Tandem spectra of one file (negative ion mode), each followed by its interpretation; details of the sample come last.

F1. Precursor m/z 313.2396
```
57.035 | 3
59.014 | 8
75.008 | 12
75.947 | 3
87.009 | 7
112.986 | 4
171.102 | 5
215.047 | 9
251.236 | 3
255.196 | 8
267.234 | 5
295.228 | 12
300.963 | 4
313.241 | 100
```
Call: Mass differences fit H2O to 295.228, CH2O2 to 267.234. Low-mass fragments fit 87.009 C3H3O3-, 59.014 C2H3O2-, 57.035 C3H5O-. No confident formula. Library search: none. The spectrum may be mixed. Observed at 3.4 min. CE 28.

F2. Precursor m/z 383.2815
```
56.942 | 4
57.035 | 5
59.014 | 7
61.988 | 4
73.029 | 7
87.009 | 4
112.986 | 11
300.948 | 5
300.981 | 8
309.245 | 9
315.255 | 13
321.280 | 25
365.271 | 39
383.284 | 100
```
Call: Mass differences fit H2O to 365.271. Ranked ion formulas (unconfirmed): C22H39O5- (70% of fragment height); C23H35N4O- (43% of fragment height). Under C22H39O5-: fragment formulas: 365.271 C22H37O4-, 321.280 C21H37O2-, 315.255 C18H35O4-, 309.245 C19H33O3-, 87.009 C3H3O3-, 73.029 C3H5O2-, 59.014 C2H3O2-, 57.035 C3H5O-. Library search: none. The spectrum may be mixed. Observed at 3.2 min. CE 28.

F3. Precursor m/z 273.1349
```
57.035 | 35 C3H5O-
59.014 | 87 C2H3O2-
73.029 | 24 C3H5O2-
87.009 | 51 C3H3O3- loss of C10H18O3
97.066 | 11 C6H9O- loss of C7H12O5
99.045 | 27 C5H7O2- loss of C8H14O4
100.934 | 13
113.061 | 13 C6H9O2- loss of C7H12O4
130.984 | 25
158.979 | 64
169.087 | 22 C9H13O3- loss of C4H8O3
213.077 | 95 C10H13O5- loss of C3H8O
230.082 | 10
273.135 | 100 C13H21O6- (precursor)
```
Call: Ion formula probably C13H21O6-. The spectrum may be mixed. Observed at 3.3 min. CE 28.

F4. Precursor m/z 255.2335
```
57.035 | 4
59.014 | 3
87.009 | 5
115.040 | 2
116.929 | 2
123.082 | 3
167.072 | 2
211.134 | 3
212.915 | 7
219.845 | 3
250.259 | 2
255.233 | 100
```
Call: Ion formula C16H31O2-; adduct and structure open. The spectrum may be mixed. Observed at 3.3 min. CE 28.

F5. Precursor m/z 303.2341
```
57.035 | 7 C3H5O-
59.014 | 11 C2H3O2-
87.009 | 10
99.045 | 5 C5H7O2-
113.061 | 5 C6H9O2- loss of C14H22
257.103 | 10
259.243 | 9 C19H31- loss of CO2
303.234 | 100 C20H31O2- (precursor)
```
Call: C20H31O2-; most likely C20H32O2 as [M-H]-. No structure assigned. The spectrum may be mixed. Observed at 3.2 min. CE 28.

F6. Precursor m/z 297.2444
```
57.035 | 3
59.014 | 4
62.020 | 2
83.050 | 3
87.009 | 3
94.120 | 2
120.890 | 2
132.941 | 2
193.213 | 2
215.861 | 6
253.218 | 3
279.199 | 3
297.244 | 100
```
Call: Ion formula probably C18H33O3-. The spectrum may be mixed. Observed at 3.3 min. CE 28.

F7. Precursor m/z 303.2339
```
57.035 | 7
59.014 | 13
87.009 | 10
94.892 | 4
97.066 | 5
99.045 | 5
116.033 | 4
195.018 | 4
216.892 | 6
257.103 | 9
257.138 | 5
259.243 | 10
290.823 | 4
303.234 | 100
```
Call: Ion formula probably C20H31O2-. This scan alone may not settle the call. The spectrum may be mixed. Observed at 3.4 min. CE 28.

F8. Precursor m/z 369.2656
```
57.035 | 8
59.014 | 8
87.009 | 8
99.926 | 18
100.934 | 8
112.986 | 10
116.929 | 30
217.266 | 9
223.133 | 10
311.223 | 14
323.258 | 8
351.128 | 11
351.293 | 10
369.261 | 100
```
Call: Low-mass fragments fit 87.009 C3H3O3-, 59.014 C2H3O2-, 57.035 C3H5O-. No confident formula. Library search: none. The spectrum may be mixed. Observed at 3.3 min. CE 28.

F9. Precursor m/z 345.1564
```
57.035 | 43 C3H5O-
59.014 | 25 C2H3O2-
66.928 | 18
68.995 | 22
71.013 | 19 C3H3O2-
87.009 | 40 C3H3O3-
87.045 | 21 C4H7O2-
97.066 | 20 C6H9O-
112.987 | 35
113.061 | 40 C6H9O2-
139.077 | 22 C8H11O2-
182.835 | 19
217.042 | 19
345.157 | 100 C16H25O8- (precursor)
```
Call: Ion formula probably C16H25O8-. The spectrum may be mixed. Observed at 3.4 min. CE 28.

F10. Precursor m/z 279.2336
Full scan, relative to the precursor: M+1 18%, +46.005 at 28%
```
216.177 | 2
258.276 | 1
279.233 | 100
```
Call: Ion formula C18H31O2-; adduct and structure open. This scan alone may not settle the call. Observed at 3.4 min. CE 28.

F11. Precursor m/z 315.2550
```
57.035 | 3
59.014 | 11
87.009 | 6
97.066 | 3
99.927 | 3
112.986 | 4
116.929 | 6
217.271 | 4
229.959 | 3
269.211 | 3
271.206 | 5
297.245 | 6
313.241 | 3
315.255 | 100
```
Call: Ion formula probably C18H35O4-. The spectrum may be mixed. Observed at 3.3 min. CE 28.

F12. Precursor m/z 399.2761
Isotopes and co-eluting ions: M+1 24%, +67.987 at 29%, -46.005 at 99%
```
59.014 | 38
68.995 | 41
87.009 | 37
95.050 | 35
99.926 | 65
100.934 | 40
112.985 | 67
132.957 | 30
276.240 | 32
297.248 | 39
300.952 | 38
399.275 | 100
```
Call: Ion formula probably C22H39O6-. This ion alone may not settle the call. Much of the strong signal is not assigned to this ion. Observed at 3.3 min. CE 28.

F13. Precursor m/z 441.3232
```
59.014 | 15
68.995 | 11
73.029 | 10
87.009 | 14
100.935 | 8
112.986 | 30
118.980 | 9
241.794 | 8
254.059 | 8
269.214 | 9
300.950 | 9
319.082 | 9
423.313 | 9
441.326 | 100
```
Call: Mass differences fit H2O to 423.313. Low-mass fragments fit 87.009 C3H3O3-, 59.014 C2H3O2-. No confident formula. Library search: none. The spectrum may be mixed. Observed at 3.4 min. CE 28.

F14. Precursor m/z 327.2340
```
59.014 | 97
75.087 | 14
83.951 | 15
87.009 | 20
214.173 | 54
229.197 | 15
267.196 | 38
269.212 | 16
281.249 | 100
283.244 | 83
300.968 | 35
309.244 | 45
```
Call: Ion formula C22H31O2-; adduct and structure open. The spectrum may be mixed. Observed at 3.4 min. CE 28.

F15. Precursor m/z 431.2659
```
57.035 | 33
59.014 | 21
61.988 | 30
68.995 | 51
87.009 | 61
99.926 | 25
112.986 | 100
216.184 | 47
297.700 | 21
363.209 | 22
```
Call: Low-mass fragments fit 87.009 C3H3O3-, 59.014 C2H3O2-, 57.035 C3H5O-. No confident formula. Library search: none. The spectrum may be mixed. Observed at 3.3 min. CE 28.

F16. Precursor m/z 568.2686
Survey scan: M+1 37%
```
78.959 | 14 O3P-
152.996 | 100 C3H6O5P-
171.007 | 4 C3H8O6P-
481.236 | 13 C25H38O7P- loss of C3H5NO2
568.268 | 21 C28H43NO9P- (precursor)
```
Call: Tentatively the lipid LPS 22:6 (C28H44NO9P, [M-H]-). Observed at 3.2 min. CE 28.

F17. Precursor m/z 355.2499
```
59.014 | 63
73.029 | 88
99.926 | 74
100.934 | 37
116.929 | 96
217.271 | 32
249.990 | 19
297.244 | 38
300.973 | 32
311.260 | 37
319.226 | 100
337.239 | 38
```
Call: Ion formula C20H35O5-; adduct and structure open. The spectrum may be mixed. Observed at 3.4 min. CE 28.

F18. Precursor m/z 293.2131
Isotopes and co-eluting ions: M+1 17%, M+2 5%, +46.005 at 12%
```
58.064 | 3
59.014 | 6 C2H3O2-
99.926 | 3
113.098 | 5 C7H13O- loss of C11H16O2
116.929 | 7
193.124 | 20 C12H17O2- loss of C6H12O
193.161 | 4 C13H21O- loss of C5H8O2
215.063 | 6
215.084 | 6
221.155 | 5 C14H21O2- loss of C4H8O
231.213 | 6 C17H27- loss of CH2O3
236.105 | 5
275.202 | 23 C18H27O2- loss of H2O
293.213 | 100 C18H29O3- (precursor)
```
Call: Tentatively the lipid FA 18:3;O (C18H30O3, [M-H]-). Observed at 3.3 min. CE 28.

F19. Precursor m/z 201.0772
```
57.035 | 14 C3H5O- loss of C6H8O4
59.014 | 23 C2H3O2- loss of C7H10O3
87.009 | 100 C3H3O3- loss of C6H10O2
97.030 | 10 C5H5O2- loss of C4H8O3
99.926 | 42
103.003 | 10 C3H3O4- loss of C6H10O
113.061 | 27 C6H9O2- loss of C3H4O3
116.929 | 48
139.076 | 14 C8H11O2- loss of CH2O3
139.114 | 60
157.087 | 26 C8H13O3- loss of CO2
183.065 | 11
183.102 | 23
201.078 | 58 C9H13O5- (precursor)
```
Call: Ion formula probably C9H13O5-. This spectrum alone may not be enough to confirm it. The spectrum may be mixed. Observed at 3.5 min. CE 28.

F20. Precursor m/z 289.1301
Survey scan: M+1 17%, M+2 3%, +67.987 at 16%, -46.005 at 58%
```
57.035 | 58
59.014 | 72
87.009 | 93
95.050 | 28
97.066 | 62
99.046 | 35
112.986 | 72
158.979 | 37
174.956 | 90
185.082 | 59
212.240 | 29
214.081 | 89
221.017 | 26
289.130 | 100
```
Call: Likely magnesium adduct ion: MgC12H24NO3Cl-. Observed at 3.3 min. CE 28.

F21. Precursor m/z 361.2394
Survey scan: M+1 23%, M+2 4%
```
59.014 | 4 C2H3O2-
73.029 | 14 C3H5O2-
87.008 | 5 C3H3O3-
97.066 | 8 C6H9O-
99.045 | 12 C5H7O2-
109.066 | 15 C7H9O-
112.986 | 5
113.061 | 19 C6H9O2-
127.077 | 11 C7H11O2-
189.165 | 8 C14H21- loss of C8H12O4
212.999 | 14
300.975 | 11
315.181 | 6
361.239 | 100 C22H33O4- (precursor)
```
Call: C22H33O4-; most likely C22H34O4 as [M-H]-. No structure assigned. Observed at 3.4 min. CE 28.

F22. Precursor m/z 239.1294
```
57.035 | 16 C3H5O- loss of C10H14O3
59.014 | 9 C2H3O2- loss of C11H16O2
68.995 | 22
87.009 | 7 C3H3O3- loss of C10H16O
111.045 | 9 C6H7O2- loss of C7H12O2
112.986 | 72
135.082 | 17 C9H11O- loss of C4H8O3
137.060 | 11 C8H9O2- loss of C5H10O2
151.113 | 12 C10H15O- loss of C3H4O3
154.064 | 24 C8H10O3-•
167.144 | 9 C11H19O- loss of C2O3
195.102 | 17 C11H15O3- loss of C2H4O
195.139 | 100 C12H19O2- loss of CO2
239.129 | 29 C13H19O4- (precursor)
```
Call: Ion formula probably C13H19O4-. The spectrum may be mixed. Observed at 3.3 min. CE 28.

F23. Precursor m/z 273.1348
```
57.035 | 30 C3H5O-
59.014 | 88 C2H3O2-
87.009 | 45 C3H3O3- loss of C10H18O3
95.051 | 11 C6H7O- loss of C7H14O5
97.066 | 15 C6H9O- loss of C7H12O5
99.045 | 22 C5H7O2- loss of C8H14O4
116.929 | 17
130.984 | 27
158.978 | 50
169.088 | 20 C9H13O3- loss of C4H8O3
213.077 | 100 C10H13O5- loss of C3H8O
216.966 | 10
273.135 | 100 C13H21O6- (precursor)
```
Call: Ion formula probably C13H21O6-. The spectrum may be mixed. Observed at 3.4 min. CE 28.

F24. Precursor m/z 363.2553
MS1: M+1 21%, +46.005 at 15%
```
61.988 | 6
73.029 | 6 C3H5O2-
99.045 | 6 C5H7O2-
140.119 | 5
155.108 | 10 C9H15O2-
158.978 | 16
195.138 | 5 C12H19O2- loss of C10H16O2
213.114 | 10 C11H17O4- loss of C11H18
217.198 | 6
226.967 | 7
295.229 | 24 C18H31O3- loss of C4H4O
300.966 | 6
345.244 | 9 C22H33O3- loss of H2O
363.255 | 100 C22H35O4- (precursor)
```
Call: Ion formula C22H35O4-; adduct and structure open. This scan alone may not settle the call. Observed at 3.3 min. CE 28.

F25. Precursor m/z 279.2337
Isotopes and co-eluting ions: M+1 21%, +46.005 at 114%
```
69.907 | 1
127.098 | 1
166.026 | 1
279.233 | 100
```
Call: Ion formula probably C18H31O2-. Observed at 3.3 min. CE 28.

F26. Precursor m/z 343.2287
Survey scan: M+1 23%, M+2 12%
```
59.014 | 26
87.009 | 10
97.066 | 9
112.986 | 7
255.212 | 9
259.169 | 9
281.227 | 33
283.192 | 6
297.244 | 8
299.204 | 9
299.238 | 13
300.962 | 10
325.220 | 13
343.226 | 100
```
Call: Mass differences fit CO2 to 299.238. Low-mass fragments fit 97.066 C6H9O-, 87.009 C3H3O3-, 59.014 C2H3O2-. No confident formula. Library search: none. Observed at 3.5 min. CE 28.

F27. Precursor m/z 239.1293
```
57.035 | 15 C3H5O- loss of C10H14O3
61.988 | 9
68.995 | 24
87.009 | 8 C3H3O3- loss of C10H16O
109.066 | 8 C7H9O- loss of C6H10O3
112.986 | 84
135.082 | 11 C9H11O- loss of C4H8O3
151.114 | 19 C10H15O- loss of C3H4O3
154.063 | 33 C8H10O3-•
177.094 | 7
195.104 | 15
195.139 | 100 C12H19O2- loss of CO2
195.175 | 14
239.129 | 28 C13H19O4- (precursor)
```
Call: Ion formula probably C13H19O4-. The spectrum may be mixed. Observed at 3.4 min. CE 28.

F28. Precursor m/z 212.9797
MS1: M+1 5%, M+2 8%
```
118.925 | 21
139.113 | 5
151.113 | 5
168.990 | 100 C3F7- loss of CO2
169.087 | 5
169.124 | 6
```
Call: [M-H]- of C4HF7O2; probably PFBA, O=C(O)C(F)(F)C(F)(F)C(F)(F)F or a near isomer. Observed at 3.2 min. CE 28.
Structure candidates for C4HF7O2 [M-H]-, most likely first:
  PFBA, O=C(O)C(F)(F)C(F)(F)C(F)(F)F, p=0.48
  not listed, p=0.52

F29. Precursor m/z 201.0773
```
57.035 | 14 C3H5O- loss of C6H8O4
59.014 | 26 C2H3O2- loss of C7H10O3
73.029 | 10 C3H5O2- loss of C6H8O3
87.009 | 100 C3H3O3- loss of C6H10O2
99.927 | 38
103.004 | 17 C3H3O4- loss of C6H10O
113.061 | 28 C6H9O2- loss of C3H4O3
115.040 | 9 C5H7O3- loss of C4H6O2
116.929 | 65
139.113 | 53
157.088 | 14 C8H13O3- loss of CO2
183.103 | 19
188.891 | 9
201.079 | 45 C9H13O5- (precursor)
```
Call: Ion formula probably C9H13O5-. This spectrum alone may not be enough to confirm it. The spectrum may be mixed. Observed at 3.3 min. CE 28.

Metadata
Source: Mus musculus
Instrument: Thermo Q Exactive HF hybrid Orbitrap
Medium: standard chow diet
Material: liver
Title: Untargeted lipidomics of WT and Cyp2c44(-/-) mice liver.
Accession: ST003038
